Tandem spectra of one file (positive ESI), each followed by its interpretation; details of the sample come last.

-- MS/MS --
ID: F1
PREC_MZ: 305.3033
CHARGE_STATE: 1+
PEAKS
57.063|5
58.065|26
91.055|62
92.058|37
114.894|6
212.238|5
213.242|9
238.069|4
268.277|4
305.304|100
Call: The ion is C21H38N+. Class: Benzene and substituted derivatives. The selected precursor is its M+1 isotope peak. Confidence 0.97. tR 2.9 min. Energy setting: 35.

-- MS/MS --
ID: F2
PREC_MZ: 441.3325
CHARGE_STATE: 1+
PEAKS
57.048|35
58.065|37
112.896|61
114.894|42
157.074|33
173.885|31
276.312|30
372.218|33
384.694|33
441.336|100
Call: Ion formula probably C24H45N2O5+. A better scan would help confirm this. Some main peaks are unassigned, so the spectrum may be mixed. tR 3.0 min. Energy setting: 35.

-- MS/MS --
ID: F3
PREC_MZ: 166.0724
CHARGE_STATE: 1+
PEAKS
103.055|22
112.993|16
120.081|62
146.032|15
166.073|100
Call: The ion is C6H8N5O+. A better scan would help confirm this. Some main peaks are unassigned, so the spectrum may be mixed. tR 3.0 min. Energy setting: 35.

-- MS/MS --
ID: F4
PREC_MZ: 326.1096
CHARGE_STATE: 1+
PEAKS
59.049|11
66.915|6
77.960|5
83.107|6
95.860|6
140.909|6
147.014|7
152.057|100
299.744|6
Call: Ion formula probably C12H16N5O6+. A better scan would help confirm this. Confidence 0.70. tR 3.0 min. Energy setting: 35.
Candidates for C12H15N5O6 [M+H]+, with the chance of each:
- 0.08 CC(=O)OCC1OC(n2cnc3c(=O)[nH]c(N)nc32)C(O)C1O
- 0.03 CC(=O)Nc1nc2c(ncn2C2OC(CO)C(O)C2O)c(=O)[nH]1
- 0.89 not listed

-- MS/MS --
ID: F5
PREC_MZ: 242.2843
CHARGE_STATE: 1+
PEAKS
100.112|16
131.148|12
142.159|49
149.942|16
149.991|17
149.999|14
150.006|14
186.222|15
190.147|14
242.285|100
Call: Mass differences fit C4H8 to 186.222. Tentatively Tetrabutylammonium, CCCC[N+](CCCC)(CCCC)CCCC (C16H36N, [M]+). tR 3.0 min. Energy setting: 35.

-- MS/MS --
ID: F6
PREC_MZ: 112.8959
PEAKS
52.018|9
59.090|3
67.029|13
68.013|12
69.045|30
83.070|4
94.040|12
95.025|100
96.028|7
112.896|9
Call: Unknown. tR 3.0 min. Energy setting: 35.

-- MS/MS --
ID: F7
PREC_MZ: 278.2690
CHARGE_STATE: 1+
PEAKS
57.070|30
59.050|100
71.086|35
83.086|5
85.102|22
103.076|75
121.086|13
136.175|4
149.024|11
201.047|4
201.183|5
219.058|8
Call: Tentatively 1-[2-(2-methoxyethoxy)ethoxy]decane, CCCCCCCCCCOCCOCCOC or a related isomer (C15H32O3, [M+NH4]+). Class: Organooxygen compounds. Confidence 0.52. tR 3.0 min. Energy setting: 35.
Candidates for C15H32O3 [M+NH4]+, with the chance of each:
- 0.52 1-[2-(2-methoxyethoxy)ethoxy]decane, CCCCCCCCCCOCCOCCOC
- 0.04 2-(1-decoxypropan-2-yloxy)ethanol, CCCCCCCCCCOCC(C)OCCO
- 0.44 not listed

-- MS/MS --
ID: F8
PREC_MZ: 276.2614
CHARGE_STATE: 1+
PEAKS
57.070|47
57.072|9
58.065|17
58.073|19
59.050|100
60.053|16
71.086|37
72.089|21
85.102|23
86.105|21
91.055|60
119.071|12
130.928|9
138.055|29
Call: C16H35O3+; most likely C16H34O3 as [M+H]+. No structure assigned. The selected precursor is its M+1 isotope peak. Confidence 0.91. tR 3.0 min. Energy setting: 35.

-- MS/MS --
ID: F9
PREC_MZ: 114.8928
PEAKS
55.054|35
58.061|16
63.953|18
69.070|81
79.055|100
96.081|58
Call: Unknown. The spectrum may be mixed. tR 3.0 min. Energy setting: 35.

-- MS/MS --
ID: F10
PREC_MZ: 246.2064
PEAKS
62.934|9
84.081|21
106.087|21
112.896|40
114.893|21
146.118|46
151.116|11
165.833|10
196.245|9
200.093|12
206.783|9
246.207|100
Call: C13H28NO3+; most likely C13H27NO3 as [M+H]+. No structure assigned. tR 3.0 min. Energy setting: 35.

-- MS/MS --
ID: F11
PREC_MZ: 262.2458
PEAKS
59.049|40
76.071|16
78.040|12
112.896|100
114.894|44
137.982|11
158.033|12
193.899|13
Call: The ion is C15H33O3+. The selected precursor is its M+1 isotope peak. The spectrum may be mixed. tR 3.0 min. Energy setting: 35.

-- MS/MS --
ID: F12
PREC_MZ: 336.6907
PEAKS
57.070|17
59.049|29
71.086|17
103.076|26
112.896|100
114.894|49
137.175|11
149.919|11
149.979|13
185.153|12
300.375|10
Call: Likely inorganic or metal-containing ion. Confidence 0.80. The spectrum may be mixed. tR 3.0 min. Energy setting: 35.

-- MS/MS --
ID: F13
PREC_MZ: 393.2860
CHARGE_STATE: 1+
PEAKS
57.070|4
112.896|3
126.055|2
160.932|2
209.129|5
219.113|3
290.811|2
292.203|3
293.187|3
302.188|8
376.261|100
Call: Mass differences fit NH3 to 376.261. Tentatively CC(C)(C)C(=O)Nc1cc(NC(=O)C(C)(C)C)cc(NC(=O)C(C)(C)C)c1 (C21H33N3O3, [M+NH4]+). Class: Benzene and substituted derivatives. Confidence 0.63. tR 3.0 min. Energy setting: 35.
Candidates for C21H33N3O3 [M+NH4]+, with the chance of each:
- 0.63 CC(C)(C)C(=O)Nc1cc(NC(=O)C(C)(C)C)cc(NC(=O)C(C)(C)C)c1
- 0.05 N-[3,5-bis(2-methylbutanoylamino)phenyl]-2-methylbutanamide, CCC(C)C(=O)Nc1cc(NC(=O)C(C)CC)cc(NC(=O)C(C)CC)c1
- 0.32 not listed

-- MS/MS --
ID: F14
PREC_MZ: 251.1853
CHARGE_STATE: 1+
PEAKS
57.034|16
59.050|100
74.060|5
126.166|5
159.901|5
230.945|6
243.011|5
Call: Tentatively Tetrapropylene glycol, CC(O)COC(C)COC(C)COC(C)CO (C12H26O5, [M+H]+). Class: Organooxygen compounds. Confidence 0.65. tR 3.0 min. Energy setting: 35.
Candidates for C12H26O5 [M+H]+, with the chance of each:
- 0.65 Tetrapropylene glycol, CC(O)COC(C)COC(C)COC(C)CO
- 0.03 CC(O)COC(C)COCC(C)OCC(C)O
- 0.32 not listed

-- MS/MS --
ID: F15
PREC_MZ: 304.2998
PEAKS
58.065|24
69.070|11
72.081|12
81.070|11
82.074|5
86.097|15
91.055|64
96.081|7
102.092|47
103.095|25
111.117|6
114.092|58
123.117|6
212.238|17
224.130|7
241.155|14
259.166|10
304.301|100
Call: Tentatively Benzododecinium, CCCCCCCCCCCC[N+](C)(C)Cc1ccccc1 or a related isomer (C21H38N, [M]+). Class: Benzene and substituted derivatives. Confidence 0.57. The spectrum may be mixed. tR 3.0 min. Energy setting: 35.
Candidates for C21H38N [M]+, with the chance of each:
- 0.57 Benzododecinium, CCCCCCCCCCCC[N+](C)(C)Cc1ccccc1
- 0.03 benzyl-decyl-diethylazanium, CCCCCCCCCC[N+](CC)(CC)Cc1ccccc1
- 0.40 not listed

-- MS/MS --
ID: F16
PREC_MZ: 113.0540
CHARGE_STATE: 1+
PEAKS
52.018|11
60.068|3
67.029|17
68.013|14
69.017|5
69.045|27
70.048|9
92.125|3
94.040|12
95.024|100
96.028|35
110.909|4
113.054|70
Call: [M+H]+ of C4H5N3O, probably Cytosine, N=c1ccnc(O)[nH]1. Class: Diazines. The selected precursor is its M+1 isotope peak. Confidence 0.85. The spectrum may be mixed. tR 3.0 min. Energy setting: 35.

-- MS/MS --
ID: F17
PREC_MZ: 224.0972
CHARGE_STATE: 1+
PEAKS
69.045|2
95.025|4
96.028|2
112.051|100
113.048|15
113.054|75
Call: The ion is C8H11N6O2+. The selected precursor is its M+1 isotope peak. Confidence 0.98. tR 3.0 min. Energy setting: 35.

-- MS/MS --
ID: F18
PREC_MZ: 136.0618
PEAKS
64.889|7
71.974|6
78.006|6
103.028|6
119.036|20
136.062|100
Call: Mass differences fit NH3 to 119.036. The ion is C5H6N5+. tR 3.0 min. Energy setting: 35.

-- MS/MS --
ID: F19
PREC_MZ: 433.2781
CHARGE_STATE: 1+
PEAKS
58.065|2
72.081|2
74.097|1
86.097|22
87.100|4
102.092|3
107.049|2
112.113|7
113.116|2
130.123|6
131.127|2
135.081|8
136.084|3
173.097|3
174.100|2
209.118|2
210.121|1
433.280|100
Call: C25H38NO5+; most likely C25H37NO5 as [M+H]+. No structure assigned. Class: Benzene and substituted derivatives. The selected precursor is its M+1 isotope peak. Confidence 0.92. tR 3.1 min. Energy setting: 35.

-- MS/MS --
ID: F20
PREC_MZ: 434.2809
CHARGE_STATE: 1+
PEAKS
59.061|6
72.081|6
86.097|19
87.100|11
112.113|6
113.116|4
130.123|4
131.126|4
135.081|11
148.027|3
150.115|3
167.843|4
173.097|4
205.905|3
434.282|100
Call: Ion formula probably C25H38NO5+. The selected precursor is its M+2 isotope peak. Confidence 0.57. tR 3.1 min. Energy setting: 35.

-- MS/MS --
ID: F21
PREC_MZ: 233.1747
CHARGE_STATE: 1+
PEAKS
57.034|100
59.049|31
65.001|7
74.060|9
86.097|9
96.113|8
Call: The ion is C12H25O4+. A better scan would help confirm this. Confidence 0.95. tR 3.1 min. Energy setting: 35.

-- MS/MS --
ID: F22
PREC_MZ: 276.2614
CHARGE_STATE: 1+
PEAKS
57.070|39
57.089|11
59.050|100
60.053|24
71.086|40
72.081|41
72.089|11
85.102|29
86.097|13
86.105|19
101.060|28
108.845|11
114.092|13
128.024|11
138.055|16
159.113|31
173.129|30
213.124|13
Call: Unknown. tR 3.1 min. Energy setting: 35.

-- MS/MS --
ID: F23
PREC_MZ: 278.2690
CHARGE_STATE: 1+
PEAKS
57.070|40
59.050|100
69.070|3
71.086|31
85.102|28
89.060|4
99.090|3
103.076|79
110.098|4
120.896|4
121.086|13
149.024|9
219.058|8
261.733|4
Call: Tentatively 1-[2-(2-methoxyethoxy)ethoxy]decane, CCCCCCCCCCOCCOCCOC or a related isomer (C15H32O3, [M+NH4]+). Class: Organooxygen compounds. Confidence 0.52. tR 3.1 min. Energy setting: 35.
Candidates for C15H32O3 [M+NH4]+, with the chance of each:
- 0.52 1-[2-(2-methoxyethoxy)ethoxy]decane, CCCCCCCCCCOCCOCCOC
- 0.04 2-(1-decoxypropan-2-yloxy)ethanol, CCCCCCCCCCOCC(C)OCCO
- 0.44 not listed

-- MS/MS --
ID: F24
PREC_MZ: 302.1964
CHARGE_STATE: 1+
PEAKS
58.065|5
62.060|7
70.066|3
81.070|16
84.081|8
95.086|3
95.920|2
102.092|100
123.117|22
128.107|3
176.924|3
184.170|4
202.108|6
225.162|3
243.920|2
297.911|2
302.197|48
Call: Tentatively CC1(C)CC(OC(=O)CCC(=O)O)CC(C)(C)N1CCO (C15H27NO5, [M+H]+). Confidence 0.63. tR 3.1 min. Energy setting: 35.
Candidates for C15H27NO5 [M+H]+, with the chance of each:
- 0.63 CC1(C)CC(OC(=O)CCC(=O)O)CC(C)(C)N1CCO
- 0.05 CC1(C)CC(O)CC(C)(C)N1CCOC(=O)CCC(=O)O
- 0.04 CCON1C(C)(C)CC(OC(=O)CCC(=O)O)CC1(C)C
- 0.03 CC(O)N1C(C)(C)CC(OC(=O)CCC(=O)O)CC1(C)C
- 0.25 not listed

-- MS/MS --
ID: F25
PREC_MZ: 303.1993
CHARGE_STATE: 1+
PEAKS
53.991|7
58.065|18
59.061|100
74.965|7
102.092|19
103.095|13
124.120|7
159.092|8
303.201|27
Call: The ion is C15H28NO5+. The selected precursor is its M+1 isotope peak. The spectrum may be mixed. tR 3.1 min. Energy setting: 35.

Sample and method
Species: Vibrio cholerae
Instrument: Thermo Fusion Orbitrap
This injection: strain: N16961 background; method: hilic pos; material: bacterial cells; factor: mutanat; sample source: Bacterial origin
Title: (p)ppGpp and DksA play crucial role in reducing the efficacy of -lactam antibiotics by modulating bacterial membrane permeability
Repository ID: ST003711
